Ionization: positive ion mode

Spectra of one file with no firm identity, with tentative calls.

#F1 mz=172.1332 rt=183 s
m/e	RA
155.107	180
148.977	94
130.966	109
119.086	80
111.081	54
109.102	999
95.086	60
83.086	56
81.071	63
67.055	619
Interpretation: Likely formula C9H14O2 ([M+NH4]+, ion C9H18NO2+).
Peak formulas, by exact mass: 67.055 C5H7+ (loss of C4H11NO2) | 81.071 C6H9+ (loss of C3H9NO2) | 83.086 C6H11+ (loss of C3H7NO2) | 95.086 C7H11+ (loss of C2H7NO2) | 109.102 C8H13+ (loss of CH5NO2) | 111.081 C7H11O+ (loss of C2H7NO) | 119.086 C9H11+ (loss of 2 H2O + NH3) | 155.107 C9H15O2+ (loss of NH3)

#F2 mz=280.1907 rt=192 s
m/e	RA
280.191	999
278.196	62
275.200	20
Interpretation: The ion is C16H26NO3+. A better scan would help confirm this.

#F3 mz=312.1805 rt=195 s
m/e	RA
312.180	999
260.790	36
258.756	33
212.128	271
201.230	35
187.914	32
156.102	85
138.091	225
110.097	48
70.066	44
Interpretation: Likely formula C16H25NO5 ([M+H]+, ion C16H26NO5+).
Chance of each structure for C16H25NO5 [M+H]+: CC=C(C)C(=O)OC1CC2C(O)C(OC(=O)CC)C(C1)N2C: 11% | COC(=O)CC(=O)C1CC2CN(C(=O)OC(C)(C)C)CC2C1: 4% | other: 85%
Peak formulas, by exact mass: 70.066 C4H8N+ | 110.097 C7H12N+ | 138.091 C8H12NO+ (loss of C8H14O4) | 156.102 C8H14NO2+ (loss of C8H12O3) | 212.128 C11H18NO3+ (loss of C5H8O2) | 312.180 precursor
